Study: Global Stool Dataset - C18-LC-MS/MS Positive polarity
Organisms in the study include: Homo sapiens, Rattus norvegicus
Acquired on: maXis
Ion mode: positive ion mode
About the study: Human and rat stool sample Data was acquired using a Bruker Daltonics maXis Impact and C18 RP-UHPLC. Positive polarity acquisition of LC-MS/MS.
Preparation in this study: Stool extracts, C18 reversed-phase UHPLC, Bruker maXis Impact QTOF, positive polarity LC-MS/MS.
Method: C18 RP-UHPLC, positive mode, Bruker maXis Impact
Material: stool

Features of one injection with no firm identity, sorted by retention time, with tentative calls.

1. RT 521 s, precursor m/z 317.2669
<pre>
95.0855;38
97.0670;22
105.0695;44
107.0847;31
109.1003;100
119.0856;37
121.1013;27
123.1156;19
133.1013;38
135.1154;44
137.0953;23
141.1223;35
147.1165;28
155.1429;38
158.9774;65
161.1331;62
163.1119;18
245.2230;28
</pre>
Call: Low-mass fragments fit 109.1003 C8H13+, 107.0847 C8H11+, 105.0695 C8H9+, 95.0855 C7H11+. No confident formula. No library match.

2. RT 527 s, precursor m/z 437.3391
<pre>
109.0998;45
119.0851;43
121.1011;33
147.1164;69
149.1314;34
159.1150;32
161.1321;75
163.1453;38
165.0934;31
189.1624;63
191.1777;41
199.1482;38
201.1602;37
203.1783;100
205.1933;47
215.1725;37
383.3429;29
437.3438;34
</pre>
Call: Tentative composition C30H45O2+. Likely class: Prenol lipids. Confidence 0.87.
Peak formulas, by exact mass: 109.0998 C8H13+ | 119.0851 C9H11+ | 121.1011 C9H13+ | 147.1164 C11H15+ | 149.1314 C11H17+ | 161.1321 C12H17+ | 189.1624 C14H21+ | 191.1777 C14H23+ | 199.1482 C15H19+ | 203.1783 C15H23+ | 205.1933 C15H25+ | 437.3438 C30H45O2+ (precursor)

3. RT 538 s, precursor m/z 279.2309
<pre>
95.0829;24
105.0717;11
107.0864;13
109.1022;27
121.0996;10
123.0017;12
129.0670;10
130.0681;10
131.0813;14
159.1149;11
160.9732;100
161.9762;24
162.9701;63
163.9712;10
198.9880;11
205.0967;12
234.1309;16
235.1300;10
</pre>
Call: Tentative composition C18H31O2+. Some main peaks are unassigned, so the spectrum may be mixed.

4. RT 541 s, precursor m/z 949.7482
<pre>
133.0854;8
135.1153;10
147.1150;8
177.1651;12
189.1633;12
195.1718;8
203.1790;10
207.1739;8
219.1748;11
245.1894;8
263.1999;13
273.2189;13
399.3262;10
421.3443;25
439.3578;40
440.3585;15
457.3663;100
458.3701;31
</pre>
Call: Tentative composition C60H101O8+. Confidence 0.75.
Peak formulas, by exact mass: 135.1153 C10H15+ | 189.1633 C14H21+ | 203.1790 C15H23+ | 207.1739 C14H23O+ | 219.1748 C15H23O+ | 245.1894 C17H25O+ | 263.1999 C17H27O2+ | 273.2189 C19H29O+ | 399.3262 C27H43O2+ | 421.3443 C30H45O+ | 439.3578 C30H47O2+ | 457.3663 C30H49O3+

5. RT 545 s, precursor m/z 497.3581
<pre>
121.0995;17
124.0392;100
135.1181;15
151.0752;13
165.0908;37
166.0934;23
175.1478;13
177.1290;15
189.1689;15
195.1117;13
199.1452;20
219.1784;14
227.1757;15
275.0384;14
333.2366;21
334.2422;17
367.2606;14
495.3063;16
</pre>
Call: Tentative composition C27H49N2O6+. Confidence 0.55.
Peak formulas, by exact mass: 124.0392 C6H6NO2+ | 151.0752 C9H11O2+ | 165.0908 C10H13O2+ | 175.1478 C13H19+ | 195.1117 C10H15N2O2+ | 227.1757 C12H23N2O2+ | 333.2366 C16H33N2O5+

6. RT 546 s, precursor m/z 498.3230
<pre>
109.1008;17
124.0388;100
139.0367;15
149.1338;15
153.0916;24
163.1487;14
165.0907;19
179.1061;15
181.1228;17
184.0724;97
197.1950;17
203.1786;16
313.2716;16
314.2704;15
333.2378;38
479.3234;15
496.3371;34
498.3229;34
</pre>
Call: Low-mass fragments fit 163.1487 C12H19+, 153.0916 C9H13O2+, 109.1008 C8H13+. No confident formula. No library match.

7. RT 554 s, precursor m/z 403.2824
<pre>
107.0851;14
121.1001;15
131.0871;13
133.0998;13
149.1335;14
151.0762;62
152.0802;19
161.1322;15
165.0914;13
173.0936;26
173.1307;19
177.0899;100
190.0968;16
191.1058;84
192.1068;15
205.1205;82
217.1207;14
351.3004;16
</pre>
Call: Tentative composition C25H39O4+. Confidence 0.51.
Peak formulas, by exact mass: 107.0851 C8H11+ | 121.1001 C9H13+ | 133.0998 C10H13+ | 161.1322 C12H17+ | 165.0914 C10H13O2+ | 173.1307 C13H17+ | 177.0899 C11H13O2+ | 191.1058 C12H15O2+ | 205.1205 C13H17O2+ | 217.1207 C14H17O2+

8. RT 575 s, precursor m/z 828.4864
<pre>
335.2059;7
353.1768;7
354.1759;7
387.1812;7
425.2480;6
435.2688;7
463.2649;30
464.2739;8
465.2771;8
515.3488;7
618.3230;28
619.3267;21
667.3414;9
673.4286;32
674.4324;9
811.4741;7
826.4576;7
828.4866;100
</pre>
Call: No confident formula. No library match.

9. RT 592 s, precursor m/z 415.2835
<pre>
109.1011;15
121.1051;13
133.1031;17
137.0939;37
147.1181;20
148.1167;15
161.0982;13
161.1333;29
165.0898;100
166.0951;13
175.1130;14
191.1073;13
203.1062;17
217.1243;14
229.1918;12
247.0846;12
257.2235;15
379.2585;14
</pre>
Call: Tentative composition C26H39O4+.

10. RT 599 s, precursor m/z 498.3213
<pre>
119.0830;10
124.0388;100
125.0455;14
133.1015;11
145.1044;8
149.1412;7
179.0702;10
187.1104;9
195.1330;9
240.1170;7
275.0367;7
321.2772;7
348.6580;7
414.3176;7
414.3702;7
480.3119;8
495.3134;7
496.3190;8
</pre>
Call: Tentative composition C27H48NO5S+. A better scan would help confirm this. Confidence 0.57.
Candidates for C27H47NO5S [M+H]+, with the chance of each: CC(CCC(=O)NCCS(C)(=O)=O)C1CCC2C3C(O)CC4CC(O)CCC4(C)C3CCC12C, p=11% | CC(CCC(=O)NCCS(C)(=O)=O)C1CCC2C3CCC4CC(O)CCC4(C)C3CC(O)C12C, p=7% | other, p=82%
Peak formulas, by exact mass: 124.0388 C6H6NO2+ | 133.1015 C10H13+ | 145.1044 C8H17S+ | 179.0702 C10H11O3+ | 187.1104 C13H15O+ | 321.2772 C21H37O2+ | 480.3119 C27H46NO4S+

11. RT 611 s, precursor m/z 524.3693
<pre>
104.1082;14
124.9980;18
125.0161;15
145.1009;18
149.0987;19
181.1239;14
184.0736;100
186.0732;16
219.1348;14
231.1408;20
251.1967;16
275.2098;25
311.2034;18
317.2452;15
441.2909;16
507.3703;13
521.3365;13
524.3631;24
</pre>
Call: Ion formula C26H55NO7P+; adduct and structure open. A better scan would help confirm this.

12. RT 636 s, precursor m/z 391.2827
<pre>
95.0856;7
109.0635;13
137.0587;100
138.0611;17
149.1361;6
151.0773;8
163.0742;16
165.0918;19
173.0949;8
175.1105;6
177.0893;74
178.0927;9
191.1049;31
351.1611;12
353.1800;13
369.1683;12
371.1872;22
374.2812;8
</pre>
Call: Likely formula C24H38O4 ([M+H]+, ion C24H39O4+). Confidence 0.77.
Peak formulas, by exact mass: 95.0856 C7H11+ | 109.0635 C7H9O+ | 137.0587 C8H9O2+ | 163.0742 C10H11O2+ | 173.0949 C12H13O+ | 175.1105 C12H15O+ | 177.0893 C11H13O2+ | 191.1049 C12H15O2+

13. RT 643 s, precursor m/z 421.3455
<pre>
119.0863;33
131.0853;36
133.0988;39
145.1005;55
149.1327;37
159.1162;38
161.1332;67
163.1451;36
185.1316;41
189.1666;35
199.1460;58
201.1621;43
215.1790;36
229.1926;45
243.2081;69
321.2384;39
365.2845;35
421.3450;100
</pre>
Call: Tentative composition C30H45O+. Another ion of the same compound would help confirm this.

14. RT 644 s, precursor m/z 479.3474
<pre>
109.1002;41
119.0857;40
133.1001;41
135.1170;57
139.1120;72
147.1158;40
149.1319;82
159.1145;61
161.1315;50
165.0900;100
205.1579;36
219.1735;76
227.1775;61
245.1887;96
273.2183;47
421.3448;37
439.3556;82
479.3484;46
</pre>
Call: Tentative composition C30H48NaO3+. Another ion of the same compound would help confirm this. Confidence 0.75.
Peak formulas, by exact mass: 109.1002 C8H13+ | 119.0857 C9H11+ | 133.1001 C10H13+ | 135.1170 C10H15+ | 139.1120 C9H15O+ | 147.1158 C11H15+ | 149.1319 C11H17+ | 161.1315 C12H17+ | 165.0900 C10H13O2+ | 205.1579 C14H21O+ | 219.1735 C15H23O+ | 245.1887 C17H25O+ | 273.2183 C17H30NaO+ | 479.3484 C30H48NaO3+ (precursor)

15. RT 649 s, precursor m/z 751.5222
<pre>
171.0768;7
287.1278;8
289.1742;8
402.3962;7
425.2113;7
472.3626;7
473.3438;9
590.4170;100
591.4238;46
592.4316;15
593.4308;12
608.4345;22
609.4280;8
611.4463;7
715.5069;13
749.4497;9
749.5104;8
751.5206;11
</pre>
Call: Tentative formulas, best first: C38H76N2O10P+ (92% of fragment height). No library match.

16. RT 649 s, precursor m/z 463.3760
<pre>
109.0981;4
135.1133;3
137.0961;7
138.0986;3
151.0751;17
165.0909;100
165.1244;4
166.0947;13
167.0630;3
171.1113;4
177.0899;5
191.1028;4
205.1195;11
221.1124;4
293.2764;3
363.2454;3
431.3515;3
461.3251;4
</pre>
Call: Likely formula C29H50O4 ([M+H]+, ion C29H51O4+). Likely class: Prenol lipids. Confidence 0.80.
Candidates for C29H50O4 [M+H]+, with the chance of each: Cc1c(C)c2c(c(C)c1O)CCC(C)(CCCC(C)CC(O)CC(C)CCCC(C)(C)O)O2, p=18% | other, p=82%
Peak formulas, by exact mass: 137.0961 C9H13O+ | 151.0751 C9H11O2+ | 165.0909 C10H13O2+ | 177.0899 C11H13O2+

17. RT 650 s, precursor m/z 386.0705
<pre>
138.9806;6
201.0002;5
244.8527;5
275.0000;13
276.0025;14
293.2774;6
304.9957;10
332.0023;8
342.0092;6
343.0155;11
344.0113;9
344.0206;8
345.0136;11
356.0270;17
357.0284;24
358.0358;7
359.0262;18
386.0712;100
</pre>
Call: No confident formula. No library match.

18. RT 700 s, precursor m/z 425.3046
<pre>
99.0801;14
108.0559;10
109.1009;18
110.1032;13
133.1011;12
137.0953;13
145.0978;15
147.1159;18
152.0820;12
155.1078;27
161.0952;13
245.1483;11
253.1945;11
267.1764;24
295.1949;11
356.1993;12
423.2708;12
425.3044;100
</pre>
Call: Ion formula C28H41O3+; adduct and structure open.

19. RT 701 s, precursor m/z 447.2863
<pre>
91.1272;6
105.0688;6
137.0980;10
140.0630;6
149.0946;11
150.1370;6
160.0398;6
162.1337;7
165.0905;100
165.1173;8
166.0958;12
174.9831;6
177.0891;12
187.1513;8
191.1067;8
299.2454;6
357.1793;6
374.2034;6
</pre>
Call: Tentative composition C28H40NaO3+. Another ion of the same compound would help confirm this. Confidence 0.89.
Peak formulas, by exact mass: 105.0688 C8H9+ | 149.0946 C10H13O+ | 165.0905 C10H13O2+ | 177.0891 C9H14NaO2+ | 191.1067 C12H15O2+

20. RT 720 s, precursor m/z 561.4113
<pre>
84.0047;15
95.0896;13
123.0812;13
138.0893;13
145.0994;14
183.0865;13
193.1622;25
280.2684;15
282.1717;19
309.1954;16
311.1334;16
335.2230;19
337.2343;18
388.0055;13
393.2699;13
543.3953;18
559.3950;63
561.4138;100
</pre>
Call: Low-mass fragments fit 123.0812 C8H11O+. No confident formula. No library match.

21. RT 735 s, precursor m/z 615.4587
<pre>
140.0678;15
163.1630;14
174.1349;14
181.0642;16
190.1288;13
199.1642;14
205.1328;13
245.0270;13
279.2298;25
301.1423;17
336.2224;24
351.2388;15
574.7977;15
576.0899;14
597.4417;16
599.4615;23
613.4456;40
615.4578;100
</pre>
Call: Tentative composition C36H64NaO6+. A better scan would help confirm this.

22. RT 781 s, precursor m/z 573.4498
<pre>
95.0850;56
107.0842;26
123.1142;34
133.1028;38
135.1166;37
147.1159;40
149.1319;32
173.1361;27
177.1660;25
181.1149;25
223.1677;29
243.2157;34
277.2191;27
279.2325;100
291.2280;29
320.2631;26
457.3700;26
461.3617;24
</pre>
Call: Tentative composition C36H61O5+.

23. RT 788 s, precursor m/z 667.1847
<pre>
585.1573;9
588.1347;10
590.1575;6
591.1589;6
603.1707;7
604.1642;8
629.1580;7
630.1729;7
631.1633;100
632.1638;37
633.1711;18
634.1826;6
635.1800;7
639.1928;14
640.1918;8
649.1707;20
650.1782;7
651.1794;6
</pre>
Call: Precursor loses H2O to 649.1707, 2 H2O to 631.1633. No confident formula. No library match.

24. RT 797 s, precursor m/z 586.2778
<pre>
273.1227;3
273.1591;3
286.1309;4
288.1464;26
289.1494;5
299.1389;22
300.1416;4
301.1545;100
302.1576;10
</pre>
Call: Tentative formulas, best first: C28H45NO10P+ (100% of fragment height). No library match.

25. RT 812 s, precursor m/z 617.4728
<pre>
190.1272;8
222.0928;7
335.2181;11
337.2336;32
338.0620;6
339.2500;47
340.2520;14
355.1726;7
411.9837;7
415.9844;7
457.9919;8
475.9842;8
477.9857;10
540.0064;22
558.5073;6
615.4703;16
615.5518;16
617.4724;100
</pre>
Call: Tentative composition C36H66NaO6+. A better scan would help confirm this.
